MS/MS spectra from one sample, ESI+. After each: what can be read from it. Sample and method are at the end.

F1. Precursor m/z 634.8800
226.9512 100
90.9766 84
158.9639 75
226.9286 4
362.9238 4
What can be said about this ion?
Reads as inorganic or metal-containing ion. RT 11.8 min.

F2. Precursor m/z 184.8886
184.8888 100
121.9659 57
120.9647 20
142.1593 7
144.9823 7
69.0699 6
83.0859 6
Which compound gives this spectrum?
Reads as inorganic or metal-containing ion. RT 11.8 min.

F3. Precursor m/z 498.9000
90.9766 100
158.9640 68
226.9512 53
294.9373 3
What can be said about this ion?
Probably not a sample metabolite as such: salt cluster ion, C7H3O10F6Na6+. RT 11.8 min.

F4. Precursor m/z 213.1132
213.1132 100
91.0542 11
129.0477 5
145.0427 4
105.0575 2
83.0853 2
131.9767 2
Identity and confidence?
C12H13N4+; most likely C12H12N4 as [M+H]+. No structure assigned. This scan alone may not settle the call. RT 11.8 min.
Peak assignments: 91.0542 C7H7+; 105.0575 C7H7N+•; 213.1132 precursor

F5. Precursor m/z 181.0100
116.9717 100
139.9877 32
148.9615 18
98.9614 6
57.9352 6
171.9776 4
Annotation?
Reads as inorganic or metal-containing ion. RT 11.4 min.

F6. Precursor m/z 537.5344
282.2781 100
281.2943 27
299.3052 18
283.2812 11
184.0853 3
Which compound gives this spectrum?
Tentatively N-[2-(hexadecanoylamino)ethyl]hexadecanamide, CCCCCCCCCCCCCCCC(=O)NCCNC(=O)CCCCCCCCCCCCCCC or a related isomer (C34H68N2O2, [M+H]+). Class: Fatty Acyls. RT 11.4 min.
Chance of each structure for C34H68N2O2 [M+H]+: 0.68 N-[2-(hexadecanoylamino)ethyl]hexadecanamide, CCCCCCCCCCCCCCCC(=O)NCCNC(=O)CCCCCCCCCCCCCCC; 0.32 not listed
Peak assignments: 281.2943 C18H37N2+; 282.2781 C18H36NO+; 299.3052 C18H39N2O+

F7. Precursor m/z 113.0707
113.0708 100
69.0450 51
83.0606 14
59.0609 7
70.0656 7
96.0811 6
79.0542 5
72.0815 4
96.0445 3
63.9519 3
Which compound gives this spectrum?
[M+H]+ of C5H8N2O; best candidate, uncertain: OCCn1ccnc1. Class: Azoles. RT 11.7 min.
Chance of each structure for C5H8N2O [M+H]+: 0.56 OCCn1ccnc1; 0.44 not listed
Peak assignments: 59.0609 C2H7N2+ (C3H2O lost); 69.0450 C3H5N2+ (C2H4O lost); 70.0656 C4H8N+ (HNCO lost); 83.0606 C4H7N2+ (CH2O lost); 96.0445 C5H6NO+ (NH3 lost); 113.0708 precursor

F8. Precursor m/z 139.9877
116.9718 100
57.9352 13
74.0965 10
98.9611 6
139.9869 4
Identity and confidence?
Reads as inorganic or metal-containing ion. This scan alone may not settle the call. RT 11.5 min.

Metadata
Species: Rattus
Mass spectrometer: Q Exactive
Preparation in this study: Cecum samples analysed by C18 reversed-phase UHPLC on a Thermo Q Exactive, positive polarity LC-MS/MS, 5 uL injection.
Material: cecum
Method: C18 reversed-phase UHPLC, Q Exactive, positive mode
Title: SEED - Rat Cecum
